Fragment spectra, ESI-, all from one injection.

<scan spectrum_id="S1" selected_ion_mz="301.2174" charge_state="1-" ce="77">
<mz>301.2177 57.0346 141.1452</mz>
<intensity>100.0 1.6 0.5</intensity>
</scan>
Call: The ion is C20H29O2-. This scan alone may not settle the call. Elutes at 48 s.
Assigned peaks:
m/z 57.0346 C3H5O-
m/z 301.2177 precursor

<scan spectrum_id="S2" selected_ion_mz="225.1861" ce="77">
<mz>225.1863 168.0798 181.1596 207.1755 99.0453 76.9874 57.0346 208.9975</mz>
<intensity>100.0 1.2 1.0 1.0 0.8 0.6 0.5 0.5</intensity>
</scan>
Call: The ion is C14H25O2-. Possibly formed in the source. Elutes at 48 s.
Assigned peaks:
m/z 57.0346 C3H5O-
m/z 99.0453 C5H7O2-
m/z 181.1596 C12H21O- (C2H4O lost)
m/z 207.1755 C14H23O- (H2O lost)
m/z 225.1863 precursor

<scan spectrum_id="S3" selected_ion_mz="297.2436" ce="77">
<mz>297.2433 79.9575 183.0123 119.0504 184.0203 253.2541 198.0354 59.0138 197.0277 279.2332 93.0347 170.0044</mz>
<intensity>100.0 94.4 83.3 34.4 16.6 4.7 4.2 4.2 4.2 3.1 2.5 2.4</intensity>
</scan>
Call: Likely formula C18H34O3 ([M-H]-, ion C18H33O3-). The spectrum may be mixed. Elutes at 48 s.

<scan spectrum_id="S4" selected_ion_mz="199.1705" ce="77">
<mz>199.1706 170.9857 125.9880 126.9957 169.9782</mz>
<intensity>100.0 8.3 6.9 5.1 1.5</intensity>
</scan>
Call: The ion is C12H23O2-. Elutes at 49 s.

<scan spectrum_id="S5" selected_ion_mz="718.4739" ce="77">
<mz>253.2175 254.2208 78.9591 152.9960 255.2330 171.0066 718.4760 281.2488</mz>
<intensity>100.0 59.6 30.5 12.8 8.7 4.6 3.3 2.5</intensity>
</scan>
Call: Best ion formula, uncertain: C38H70O10P-. Elutes at 49 s.

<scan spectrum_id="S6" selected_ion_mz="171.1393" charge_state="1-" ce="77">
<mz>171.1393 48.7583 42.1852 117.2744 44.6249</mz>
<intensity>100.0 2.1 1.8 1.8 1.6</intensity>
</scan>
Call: The ion is C10H19O2-. This scan alone may not settle the call. Elutes at 50 s.

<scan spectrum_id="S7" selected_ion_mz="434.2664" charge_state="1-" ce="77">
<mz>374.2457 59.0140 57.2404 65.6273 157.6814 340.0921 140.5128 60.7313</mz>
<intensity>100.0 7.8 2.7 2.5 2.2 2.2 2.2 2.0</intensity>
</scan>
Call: Best ion formula, uncertain: C23H36N3O5-. Elutes at 51 s.
Assigned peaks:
m/z 59.0140 C2H3O2-
m/z 374.2457 C21H32N3O3- (C2H4O2 lost)

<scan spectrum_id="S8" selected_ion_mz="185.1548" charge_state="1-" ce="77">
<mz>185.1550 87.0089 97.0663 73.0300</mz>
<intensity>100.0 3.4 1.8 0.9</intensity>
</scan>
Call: Likely formula C11H22O2 ([M-H]-, ion C11H21O2-). Elutes at 51 s.

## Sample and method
Species: Escherichia coli
Acquired on: Thermo Orbitrap Exploris 240
Sample: strain: clinical isolate; time: 0 h; material: bacterial cell pellet; dose: 4x MIC
Study: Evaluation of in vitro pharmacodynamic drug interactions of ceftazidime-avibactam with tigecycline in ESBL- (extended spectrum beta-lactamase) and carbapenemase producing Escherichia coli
